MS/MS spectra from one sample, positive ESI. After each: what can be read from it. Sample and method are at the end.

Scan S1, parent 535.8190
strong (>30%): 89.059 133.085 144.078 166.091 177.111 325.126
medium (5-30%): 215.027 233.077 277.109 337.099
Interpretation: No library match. No confident formula. Fragments with one fitting formula: 89.059 C4H9O2+. Retention 237 s.

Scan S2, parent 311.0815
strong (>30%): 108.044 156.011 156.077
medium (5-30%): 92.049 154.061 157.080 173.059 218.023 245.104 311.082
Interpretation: Likely Sulfadimethoxine, COc1cc(NS(=O)(=O)c2ccc(N)cc2)nc(OC)n1 (C12H14N4O4S, [M+H]+). Likely class: Benzene and substituted derivatives. Retention 232 s.
Chance of each structure for C12H14N4O4S [M+H]+: Sulfadimethoxine, COc1cc(NS(=O)(=O)c2ccc(N)cc2)nc(OC)n1: 0.79 | sulphamoprine, COc1cc(OC)nc(NS(=O)(=O)c2ccc(N)cc2)n1: 0.09 | Sulfadoxine, COc1ncnc(NS(=O)(=O)c2ccc(N)cc2)c1OC: 0.05 | none of these: 0.07

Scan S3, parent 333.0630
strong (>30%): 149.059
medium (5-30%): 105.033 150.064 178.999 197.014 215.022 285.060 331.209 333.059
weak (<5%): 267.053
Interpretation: Likely Sulfadimethoxine, COc1cc(NS(=O)(=O)c2ccc(N)cc2)nc(OC)n1 (C12H14N4O4S, [M+Na]+). Likely class: Benzene and substituted derivatives. This ion alone may not settle the call. Retention 232 s.

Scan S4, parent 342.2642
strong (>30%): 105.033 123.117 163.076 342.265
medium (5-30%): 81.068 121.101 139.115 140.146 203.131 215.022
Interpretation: Composition C19H36NO4+; not identified further. This scan alone may not settle the call. Retention 248 s.

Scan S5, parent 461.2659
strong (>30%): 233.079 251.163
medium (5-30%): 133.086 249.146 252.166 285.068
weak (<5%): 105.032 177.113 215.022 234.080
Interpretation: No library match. Ranked ion formulas (unconfirmed): C25H37N2O6+ (score 0.09, explains 87%); C21H43NaO7P+ (score 0.09, explains 88%). Retention 229 s.

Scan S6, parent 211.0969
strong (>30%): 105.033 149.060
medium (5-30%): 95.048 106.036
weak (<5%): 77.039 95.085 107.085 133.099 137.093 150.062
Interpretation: Likely 2-(2-Hydroxyethoxy)ethyl benzoate, O=C(OCCOCCO)c1ccccc1 (C11H14O4, [M+H]+). Likely class: Benzene and substituted derivatives. Retention 242 s.
Chance of each structure for C11H14O4 [M+H]+: 2-(2-Hydroxyethoxy)ethyl benzoate, O=C(OCCOCCO)c1ccccc1: 0.75 | none of these: 0.25

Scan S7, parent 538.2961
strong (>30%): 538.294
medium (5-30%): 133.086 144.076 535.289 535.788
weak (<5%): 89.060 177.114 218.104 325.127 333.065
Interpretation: Ion formula probably C26H45NNaO9+. This ion alone may not settle the call. Retention 237 s.

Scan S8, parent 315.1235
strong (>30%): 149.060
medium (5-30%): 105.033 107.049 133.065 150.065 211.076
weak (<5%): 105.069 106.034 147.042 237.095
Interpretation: Assigned ions: 149.060 C9H9O2+, 107.049 C7H7O+, 105.033 C7H5O+. Tentatively Diethylene glycol dibenzoate, O=C(OCCOCCOC(=O)c1ccccc1)c1ccccc1 (C18H18O5, [M+H]+). Retention 250 s.
Chance of each structure for C18H18O5 [M+H]+: Diethylene glycol dibenzoate, O=C(OCCOCCOC(=O)c1ccccc1)c1ccccc1: 0.55 | none of these: 0.45

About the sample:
Species: Homo sapiens
Acquired on: maXis
Preparation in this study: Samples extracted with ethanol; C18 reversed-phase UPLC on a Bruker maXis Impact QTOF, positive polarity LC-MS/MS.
Material: skin swab
Clinical group: healthy late preterm infant
Method: C18 RP-UPLC maXis Impact positive mode
